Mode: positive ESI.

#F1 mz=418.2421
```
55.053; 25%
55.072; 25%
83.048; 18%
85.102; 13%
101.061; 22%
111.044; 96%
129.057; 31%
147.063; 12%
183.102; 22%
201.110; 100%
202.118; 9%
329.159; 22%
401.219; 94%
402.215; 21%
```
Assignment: Composition C20H36NO8+; not identified further. Another ion of the same compound would help confirm this. Elutes at 943 s.

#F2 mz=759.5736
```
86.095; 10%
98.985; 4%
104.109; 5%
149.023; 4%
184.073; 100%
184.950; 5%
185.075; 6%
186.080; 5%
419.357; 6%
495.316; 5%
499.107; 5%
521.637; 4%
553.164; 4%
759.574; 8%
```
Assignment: Probably PC 34:2, C42H80NO8P, as [M+H]+. The selected precursor is its M+1 isotope peak. Confidence 0.78. Elutes at 1163 s.

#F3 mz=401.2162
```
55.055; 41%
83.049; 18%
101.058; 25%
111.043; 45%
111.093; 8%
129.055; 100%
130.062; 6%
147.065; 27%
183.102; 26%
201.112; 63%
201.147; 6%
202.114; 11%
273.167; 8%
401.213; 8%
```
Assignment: Ion formula probably C20H33O8+. This scan alone may not settle the call. Confidence 0.61. Elutes at 945 s.
Assigned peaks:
- 83.049 C5H7O+
- 111.043 C6H7O2+
- 129.055 C6H9O3+
- 147.065 C6H11O4+
- 201.112 C10H17O4+
- 201.147 C11H21O3+
- 401.213 C20H33O8+ (precursor)

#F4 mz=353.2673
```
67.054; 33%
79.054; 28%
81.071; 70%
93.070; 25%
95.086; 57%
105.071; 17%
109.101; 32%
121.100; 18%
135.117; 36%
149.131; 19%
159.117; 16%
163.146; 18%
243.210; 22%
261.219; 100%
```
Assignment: Composition C21H37O4+; not identified further. Class: Fatty Acyls. Confidence 1.00. Elutes at 1065 s.
Assigned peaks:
- 67.054 C5H7+
- 79.054 C6H7+
- 93.070 C7H9+
- 95.086 C7H11+
- 109.101 C8H13+
- 121.100 C9H13+
- 135.117 C10H15+
- 149.131 C11H17+
- 159.117 C12H15+
- 243.210 C18H27+

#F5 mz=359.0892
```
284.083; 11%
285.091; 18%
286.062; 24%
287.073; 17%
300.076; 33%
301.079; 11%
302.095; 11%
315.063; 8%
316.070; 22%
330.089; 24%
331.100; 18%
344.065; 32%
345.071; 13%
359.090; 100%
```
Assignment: Ion formula probably C22H15O5+. This scan alone may not settle the call. Elutes at 1000 s.

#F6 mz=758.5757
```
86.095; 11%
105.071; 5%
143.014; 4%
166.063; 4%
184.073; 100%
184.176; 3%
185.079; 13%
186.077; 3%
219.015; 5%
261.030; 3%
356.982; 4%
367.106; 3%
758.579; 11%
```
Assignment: A weak lead: SM 36:4;O3, C41H77N2O7P, [M+NH4]+. This scan alone may not settle the call. Confidence 0.55. Elutes at 1096 s.
Assigned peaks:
- 166.063 C5H13NO3P+
- 184.073 C5H15NO4P+
- 185.079 C7H11N3O3+•
- 219.015 C6H8N2O5P+
- 758.579 C41H81N3O7P+ (precursor)

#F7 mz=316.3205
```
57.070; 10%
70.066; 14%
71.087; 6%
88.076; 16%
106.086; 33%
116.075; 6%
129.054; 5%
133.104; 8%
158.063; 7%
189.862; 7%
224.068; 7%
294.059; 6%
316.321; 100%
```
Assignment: Composition C19H42NO2+; not identified further. This scan alone may not settle the call. Elutes at 882 s.

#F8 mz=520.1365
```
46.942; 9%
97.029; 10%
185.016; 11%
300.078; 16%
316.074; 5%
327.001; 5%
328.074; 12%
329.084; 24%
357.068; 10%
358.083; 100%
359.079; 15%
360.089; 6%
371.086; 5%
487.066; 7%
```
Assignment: Small ions: 97.029 C5H5O2+. Ranked ion formulas (unconfirmed): C23H26N3O9S+ (score 0.12, explains 80%). Elutes at 994 s.

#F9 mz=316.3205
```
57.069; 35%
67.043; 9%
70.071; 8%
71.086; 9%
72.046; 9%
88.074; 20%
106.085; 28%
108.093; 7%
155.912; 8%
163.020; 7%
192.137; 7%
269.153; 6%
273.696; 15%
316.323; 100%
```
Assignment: Small ions: 71.086 C5H11+, 57.069 C4H9+. Elutes at 881 s.

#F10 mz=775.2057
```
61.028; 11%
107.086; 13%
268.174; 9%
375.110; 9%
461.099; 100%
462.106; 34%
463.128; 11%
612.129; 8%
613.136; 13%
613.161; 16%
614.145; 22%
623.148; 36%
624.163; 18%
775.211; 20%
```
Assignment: Small ions: 107.086 C8H11+, 61.028 C2H5O2+. Elutes at 892 s.

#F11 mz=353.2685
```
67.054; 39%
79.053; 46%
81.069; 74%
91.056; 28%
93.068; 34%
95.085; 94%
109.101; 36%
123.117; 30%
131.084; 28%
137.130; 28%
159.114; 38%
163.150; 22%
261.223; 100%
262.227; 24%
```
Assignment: Composition C21H37O4+; not identified further. Confidence 0.97. Elutes at 1064 s.
Assigned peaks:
- 67.054 C5H7+
- 81.069 C6H9+
- 95.085 C7H11+
- 109.101 C8H13+
- 123.117 C9H15+
- 131.084 C10H11+

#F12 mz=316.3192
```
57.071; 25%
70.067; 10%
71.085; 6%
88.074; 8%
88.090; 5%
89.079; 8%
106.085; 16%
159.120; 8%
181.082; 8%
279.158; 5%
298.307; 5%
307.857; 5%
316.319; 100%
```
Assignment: Composition C19H42NO2+; not identified further. This scan alone may not settle the call. Elutes at 882 s.

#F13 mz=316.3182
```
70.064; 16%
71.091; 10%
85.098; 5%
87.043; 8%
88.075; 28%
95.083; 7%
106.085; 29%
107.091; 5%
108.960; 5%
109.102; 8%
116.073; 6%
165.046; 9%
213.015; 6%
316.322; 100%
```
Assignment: Composition C19H42NO2+; not identified further. This scan alone may not settle the call. Elutes at 881 s.

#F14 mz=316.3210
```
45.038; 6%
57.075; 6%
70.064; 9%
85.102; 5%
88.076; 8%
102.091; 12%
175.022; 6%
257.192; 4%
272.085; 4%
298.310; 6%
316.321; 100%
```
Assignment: Ion formula probably C19H42NO2+. Confidence 0.54. Elutes at 897 s.
Assigned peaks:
- 70.064 C4H8N+
- 85.102 C6H13+
- 88.076 C4H10NO+
- 102.091 C5H12NO+
- 298.310 C19H40NO+
- 316.321 C19H42NO2+ (precursor)
Ranked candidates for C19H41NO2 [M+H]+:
- 0.46 2-[2-hydroxyethyl(pentadecyl)amino]ethanol, CCCCCCCCCCCCCCCN(CCO)CCO
- 0.54 none of these

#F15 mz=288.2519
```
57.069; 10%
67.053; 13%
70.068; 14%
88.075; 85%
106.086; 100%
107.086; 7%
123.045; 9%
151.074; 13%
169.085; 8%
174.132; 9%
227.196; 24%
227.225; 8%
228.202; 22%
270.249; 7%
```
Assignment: Tentatively Lauryl diethanolamide, CCCCCCCCCCCC(=O)N(CCO)CCO or a related isomer (C16H33NO3, [M+H]+). This scan alone may not settle the call. Confidence 0.53. Elutes at 974 s.
Assigned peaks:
- 57.069 C4H9+
- 67.053 C5H7+
- 88.075 C4H10NO+
- 106.086 C4H12NO2+
Ranked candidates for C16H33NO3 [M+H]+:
- 0.53 Lauryl diethanolamide, CCCCCCCCCCCC(=O)N(CCO)CCO
- 0.47 none of these

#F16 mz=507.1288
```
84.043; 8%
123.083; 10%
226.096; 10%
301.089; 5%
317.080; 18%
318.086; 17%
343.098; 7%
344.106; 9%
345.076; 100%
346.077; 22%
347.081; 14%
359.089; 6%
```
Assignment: Neutral losses: C6H10O5 to 345.076. Ranked ion formulas (unconfirmed): C26H24N2O7P+ (score 0.11, explains 87%). Elutes at 889 s.

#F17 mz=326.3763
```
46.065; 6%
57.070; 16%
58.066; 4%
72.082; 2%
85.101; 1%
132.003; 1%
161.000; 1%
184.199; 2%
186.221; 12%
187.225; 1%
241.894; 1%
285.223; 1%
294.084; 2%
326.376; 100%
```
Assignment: Tentatively Didecyl-dimethylammonium, CCCCCCCCCC[N+](C)(C)CCCCCCCCCC or a related isomer (C22H48N, [M]+). Class: Organonitrogen compounds. Confidence 0.68. Elutes at 1079 s.
Assigned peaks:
- 46.065 C2H8N+
- 57.070 C4H9+
- 58.066 C3H8N+
- 85.101 C6H13+
- 186.221 C12H28N+
- 326.376 C22H48N+ (precursor)
Ranked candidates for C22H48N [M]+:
- 0.68 Didecyl-dimethylammonium, CCCCCCCCCC[N+](C)(C)CCCCCCCCCC
- 0.32 none of these

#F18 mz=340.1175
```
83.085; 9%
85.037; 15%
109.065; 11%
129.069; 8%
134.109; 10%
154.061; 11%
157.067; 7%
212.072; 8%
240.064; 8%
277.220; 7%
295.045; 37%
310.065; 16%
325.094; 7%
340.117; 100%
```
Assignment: Ion formula probably C19H18NO5+. This scan alone may not settle the call. Elutes at 899 s.

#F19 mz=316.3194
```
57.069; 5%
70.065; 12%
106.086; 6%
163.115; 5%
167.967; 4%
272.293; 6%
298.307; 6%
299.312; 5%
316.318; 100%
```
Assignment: Tentatively 2-[2-hydroxyethyl(pentadecyl)amino]ethanol, CCCCCCCCCCCCCCCN(CCO)CCO or a related isomer (C19H41NO2, [M+H]+). Confidence 0.57. Elutes at 897 s.
Assigned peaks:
- 57.069 C4H9+
- 70.065 C4H8N+
- 106.086 C4H12NO2+
- 272.293 C17H38NO+
- 316.318 C19H42NO2+ (precursor)
Ranked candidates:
- 0.57 2-[2-hydroxyethyl(pentadecyl)amino]ethanol, CCCCCCCCCCCCCCCN(CCO)CCO as [M+H]+
- 0.14 Methyl stearate, CCCCCCCCCCCCCCCCCC(=O)OC as [M+NH4]+
- 0.03 Isopropyl palmitate, CCCCCCCCCCCCCCCC(=O)OC(C)C as [M+NH4]+
- 0.26 none of these

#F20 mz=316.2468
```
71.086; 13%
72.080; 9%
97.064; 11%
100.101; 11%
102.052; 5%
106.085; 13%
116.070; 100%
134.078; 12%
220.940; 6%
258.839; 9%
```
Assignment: Composition C17H34NO4+; not identified further. Class: Fatty Acyls. This scan alone may not settle the call. Confidence 0.98. Elutes at 1130 s.
Assigned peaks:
- 71.086 C5H11+
- 97.064 C6H9O+
- 116.070 C5H10NO2+

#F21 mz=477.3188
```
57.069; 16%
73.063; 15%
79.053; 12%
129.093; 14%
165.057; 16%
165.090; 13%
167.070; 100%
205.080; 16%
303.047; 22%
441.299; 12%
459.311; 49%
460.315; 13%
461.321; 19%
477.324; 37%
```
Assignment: Ion formula probably C28H45O6+. Elutes at 1084 s.

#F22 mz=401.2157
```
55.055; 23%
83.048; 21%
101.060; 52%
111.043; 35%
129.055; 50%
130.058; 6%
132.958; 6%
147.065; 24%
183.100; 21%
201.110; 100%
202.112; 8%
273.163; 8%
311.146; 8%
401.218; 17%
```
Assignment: Ion formula probably C20H33O8+. This scan alone may not settle the call. Elutes at 945 s.

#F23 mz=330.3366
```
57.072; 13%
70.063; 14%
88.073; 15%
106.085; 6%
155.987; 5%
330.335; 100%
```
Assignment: Composition C20H44NO2+; not identified further. This scan alone may not settle the call. Elutes at 954 s.

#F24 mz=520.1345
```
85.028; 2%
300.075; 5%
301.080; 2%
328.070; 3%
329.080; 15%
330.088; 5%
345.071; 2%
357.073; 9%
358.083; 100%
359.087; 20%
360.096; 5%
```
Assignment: Neutral losses: C6H10O5 to 358.083. Ranked ion formulas (unconfirmed): C29H23NNaO7+ (score 0.34, explains 91%). Elutes at 1003 s.

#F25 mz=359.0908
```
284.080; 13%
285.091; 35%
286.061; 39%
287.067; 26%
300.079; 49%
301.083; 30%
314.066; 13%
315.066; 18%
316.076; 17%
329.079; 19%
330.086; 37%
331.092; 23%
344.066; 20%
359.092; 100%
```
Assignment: Ion formula probably C22H15O5+. This scan alone may not settle the call. Elutes at 1000 s.

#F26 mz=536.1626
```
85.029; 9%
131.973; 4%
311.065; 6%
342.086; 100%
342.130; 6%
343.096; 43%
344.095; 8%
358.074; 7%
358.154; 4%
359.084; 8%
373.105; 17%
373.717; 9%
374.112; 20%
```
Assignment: Neutral losses: C6H10O5 to 374.112. Small ions: 85.029 C4H5O2+. Elutes at 915 s.

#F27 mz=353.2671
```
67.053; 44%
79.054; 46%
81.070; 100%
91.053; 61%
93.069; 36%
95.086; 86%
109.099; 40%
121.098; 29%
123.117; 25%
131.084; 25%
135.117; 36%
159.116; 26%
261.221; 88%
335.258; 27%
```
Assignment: A weak lead: MG 18:3, C21H36O4, [M+H]+. Confidence 0.61. Elutes at 959 s.
Assigned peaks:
- 67.053 C5H7+
- 79.054 C6H7+
- 81.070 C6H9+
- 93.069 C7H9+
- 95.086 C7H11+
- 123.117 C9H15+
- 135.117 C10H15+
- 159.116 C12H15+
- 261.221 C18H29O+
- 335.258 C21H35O3+

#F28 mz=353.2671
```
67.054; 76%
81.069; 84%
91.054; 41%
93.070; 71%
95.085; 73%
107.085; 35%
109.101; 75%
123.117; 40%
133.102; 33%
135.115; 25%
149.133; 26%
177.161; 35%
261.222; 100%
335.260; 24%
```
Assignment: Probably MG 18:3, C21H36O4, as [M+H]+. Confidence 0.89. Elutes at 959 s.
Assigned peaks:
- 67.054 C5H7+
- 81.069 C6H9+
- 91.054 C7H7+
- 93.070 C7H9+
- 95.085 C7H11+
- 107.085 C8H11+
- 109.101 C8H13+
- 123.117 C9H15+
- 149.133 C11H17+
- 261.222 C18H29O+

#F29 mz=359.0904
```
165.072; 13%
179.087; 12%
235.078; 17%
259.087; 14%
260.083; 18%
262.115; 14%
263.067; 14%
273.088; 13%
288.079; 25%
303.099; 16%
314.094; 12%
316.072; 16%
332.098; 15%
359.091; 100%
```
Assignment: Ion formula probably C22H15O5+. This scan alone may not settle the call. Elutes at 943 s.

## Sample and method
Sample origin: Nepenthes x ventrata
Mass spectrometer: Bruker Daltonics maXis series
Study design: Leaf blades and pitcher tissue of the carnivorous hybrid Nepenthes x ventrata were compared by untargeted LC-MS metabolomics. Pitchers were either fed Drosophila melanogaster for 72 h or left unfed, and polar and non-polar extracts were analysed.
Extract: polar (methanol buffer)
Treatment: untreated (no prey)
Material: leaf blade
Time: 72 h
Method: concentrated injection, positive mode
Title: MetaboLights MTBLS1783 - GNPS Metabolomics Analysis Reveals Tissue-Specific Metabolite Compositions in Leaf Blade and Traps of Carnivorous Nepenthes Plants.
